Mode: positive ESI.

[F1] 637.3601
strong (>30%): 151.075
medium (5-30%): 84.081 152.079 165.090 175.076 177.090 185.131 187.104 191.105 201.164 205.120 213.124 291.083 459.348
Small ions: 84.081 C5H10N+. Eluted at 336 s.

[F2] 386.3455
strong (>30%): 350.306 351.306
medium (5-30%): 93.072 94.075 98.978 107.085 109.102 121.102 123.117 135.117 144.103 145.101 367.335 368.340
Small ions: 145.101 C11H13+, 135.117 C10H15+, 123.117 C9H15+, 107.085 C8H11+. Eluted at 338 s.

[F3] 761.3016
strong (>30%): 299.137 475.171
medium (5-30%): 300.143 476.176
Tentatively Bilirubin glucuronide, C=CC1=C(C)C(=Cc2[nH]c(Cc3[nH]c(C=C4NC(=O)C(C)=C4C=C)c(C)c3CCC(=O)O)c(CCC(=O)OC3OC(C(=O)O)C(O)C(O)C3O)c2C)NC1=O or a related isomer (C39H44N4O12, [M+H]+). Likely class: Tetrapyrroles and derivatives. Eluted at 342 s.
Chance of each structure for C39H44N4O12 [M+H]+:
  Bilirubin glucuronide, C=CC1=C(C)C(=Cc2[nH]c(Cc3[nH]c(C=C4NC(=O)C(C)=C4C=C)c(C)c3CCC(=O)O)c(CCC(=O)OC3OC(C(=O)O)C(O)C(O)C3O)c2C)NC1=O, p=0.23
  mono(glucosyluronic acid)bilirubin, C=CC1=C(C)C(=Cc2[nH]c(Cc3[nH]c(C=C4NC(=O)C(C)=C4C=C)c(C)c3CCC(=O)OC3OC(C(=O)O)C(O)C(O)C3O)c(CCC(=O)O)c2C)NC1=O, p=0.21
  C=CC1=C(C)C(=Cc2[nH]c(Cc3[nH]c(C=C4NC(=O)C(C)=C4C=C)c(C)c3CCC(=O)O)c(CCC(=O)OC3C(O)C(O)OC(C(=O)O)C3O)c2C)NC1=O, p=0.03
  C=CC1=C(C)C(=Cc2[nH]c(Cc3[nH]c(C=C4NC(=O)C(C)=C4C=C)c(C)c3CCC(=O)O)c(CCC(=O)OC3C(O)OC(C(=O)O)C(O)C3O)c2C)NC1=O, p=0.03
  other, p=0.50
Peaks:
  475.171 C23H27N2O9+
  299.137 C17H19N2O3+

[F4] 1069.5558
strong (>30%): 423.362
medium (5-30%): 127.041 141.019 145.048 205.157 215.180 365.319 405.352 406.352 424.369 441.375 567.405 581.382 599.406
Tentatively Soyasaponin bg, CC1=C(O)C(=O)CC(OC2CC(C)(C)CC3C4=CCC5C6(C)CCC(OC7OC(C(=O)O)C(O)C(O)C7OC7OC(CO)C(O)C(O)C7OC7OC(C)C(O)C(O)C7O)C(C)(CO)C6CCC5(C)C4(C)CCC23C)O1 or a related isomer (C54H84O21, [M+H]+). Eluted at 343 s.
Chance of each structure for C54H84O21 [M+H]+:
  Soyasaponin bg, CC1=C(O)C(=O)CC(OC2CC(C)(C)CC3C4=CCC5C6(C)CCC(OC7OC(C(=O)O)C(O)C(O)C7OC7OC(CO)C(O)C(O)C7OC7OC(C)C(O)C(O)C7O)C(C)(CO)C6CCC5(C)C4(C)CCC23C)O1, p=0.68
  other, p=0.32
Peaks:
  599.406 C40H55O4+
  424.369 C30H48O+•
  423.362 C30H47O+
  405.352 C30H45+
  365.319 C27H41+
  215.180 C16H23+
  141.019 C6H5O4+

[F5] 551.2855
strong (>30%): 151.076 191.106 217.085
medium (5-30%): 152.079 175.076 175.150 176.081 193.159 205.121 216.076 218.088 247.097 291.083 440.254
Best ion formula, uncertain: C29H43O10+. This scan alone may not settle the call. Eluted at 345 s.
Peaks:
  217.085 C13H13O3+
  205.121 C13H17O2+
  193.159 C13H21O+
  191.106 C12H15O2+
  175.076 C11H11O2+
  151.076 C9H11O2+

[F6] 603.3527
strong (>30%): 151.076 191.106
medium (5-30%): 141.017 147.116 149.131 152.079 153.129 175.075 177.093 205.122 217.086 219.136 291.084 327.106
Best ion formula, uncertain: C34H51O9+. Eluted at 361 s.
Peaks:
  327.106 C15H19O8+
  291.084 C15H15O6+
  217.086 C13H13O3+
  205.122 C13H17O2+
  191.106 C12H15O2+
  175.075 C11H11O2+
  151.076 C9H11O2+
  147.116 C11H15+
  141.017 C6H5O4+

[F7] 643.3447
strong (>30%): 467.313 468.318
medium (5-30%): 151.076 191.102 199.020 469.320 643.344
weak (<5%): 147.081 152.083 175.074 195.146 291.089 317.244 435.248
Likely formula C34H52O10 ([M+Na]+, ion C34H52NaO10+). Eluted at 362 s.
Peaks:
  643.344 C34H52NaO10+ (precursor)
  467.313 C28H44NaO4+
  317.244 C19H34NaO2+
  199.020 C6H8NaO6+

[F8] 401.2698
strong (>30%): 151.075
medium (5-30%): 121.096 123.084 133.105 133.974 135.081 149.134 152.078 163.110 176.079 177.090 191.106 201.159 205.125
Likely formula C25H36O4 ([M+H]+, ion C25H37O4+). This scan alone may not settle the call. Eluted at 362 s.
Chance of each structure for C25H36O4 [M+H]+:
  Lenabasum, CCCCCCC(C)(C)c1cc(O)c2c(c1)OC(C)(C)C1CC=C(C(=O)O)CC21, p=0.30
  11'-carboxy-gamma-tocotrienol, CC(=CCCC1(C)CCc2cc(O)c(C)c(C)c2O1)CCC=C(C)CCC(=O)O, p=0.22
  other, p=0.48
Peaks:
  191.106 C12H15O2+
  177.090 C11H13O2+
  151.075 C9H11O2+
  135.081 C9H11O+

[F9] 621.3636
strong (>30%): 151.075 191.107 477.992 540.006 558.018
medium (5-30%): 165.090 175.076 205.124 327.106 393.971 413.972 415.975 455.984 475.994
The ion is C34H53O10+. This scan alone may not settle the call. Much of the strong signal is not assigned to this ion. Eluted at 363 s.

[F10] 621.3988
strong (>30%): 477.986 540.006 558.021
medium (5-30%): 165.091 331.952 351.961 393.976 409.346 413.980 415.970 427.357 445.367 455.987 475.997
Best ion formula, uncertain: C35H57O9+. This ion alone may not settle the call. Much of the strong signal is not assigned to this ion. Eluted at 367 s.

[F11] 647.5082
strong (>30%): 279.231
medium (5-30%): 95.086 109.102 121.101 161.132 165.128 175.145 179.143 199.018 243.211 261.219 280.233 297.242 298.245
Best ion formula, uncertain: C36H71O9+. Eluted at 371 s.
Peaks:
  297.242 C18H33O3+
  279.231 C18H31O2+
  243.211 C18H27+
  179.143 C12H19O+
  165.128 C11H17O+
  161.132 C12H17+
  121.101 C9H13+
  109.102 C8H13+
  95.086 C7H11+

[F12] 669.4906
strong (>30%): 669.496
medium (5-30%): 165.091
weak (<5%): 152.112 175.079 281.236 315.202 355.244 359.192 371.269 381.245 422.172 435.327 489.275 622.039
Small ions: 165.091 C10H13O2+. Eluted at 371 s.

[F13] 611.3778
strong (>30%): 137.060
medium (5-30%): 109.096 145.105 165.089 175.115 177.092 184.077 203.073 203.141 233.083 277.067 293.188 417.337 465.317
Best ion formula, uncertain: C33H55O10+. This scan alone may not settle the call. Eluted at 381 s.
Peaks:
  417.337 C27H45O3+
  137.060 C8H9O2+

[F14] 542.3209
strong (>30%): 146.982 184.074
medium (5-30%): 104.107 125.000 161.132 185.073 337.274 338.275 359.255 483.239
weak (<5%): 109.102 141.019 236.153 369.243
Best ion formula, uncertain: C26H50NNaO7P+. Likely class: Glycerophospholipids. Eluted at 382 s.
Peaks:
  369.243 C24H33O3+
  359.255 C21H36NaO3+
  337.274 C21H37O3+
  161.132 C12H17+
  146.982 C2H5NaO4P+
  141.019 C6H5O4+
  109.102 C8H13+
  104.107 C5H14NO+

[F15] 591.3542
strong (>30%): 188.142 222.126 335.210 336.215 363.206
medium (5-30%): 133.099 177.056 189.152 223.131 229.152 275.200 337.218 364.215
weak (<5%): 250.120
Best ion formula, uncertain: C34H47N4O5+. Eluted at 385 s.
Peaks:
  363.206 C23H27N2O2+
  335.210 C22H27N2O+
  275.200 C18H27O2+
  222.126 C16H16N+
  177.056 C13H7N+•

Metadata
Organism or sample type: Mus musculus
MS platform: maXis
Sample: background: antibiotic treated (ampicillin, vancomycin, neomycin, metronidazole); extract: methanol-water (7:3); health: healthy; method: C18 reverse phase, ESI positive, maXis Impact HD; material: feces; treatment: gavage of Glycocholic acid
Dataset: Antibiotic Mice All Tissue
Accession: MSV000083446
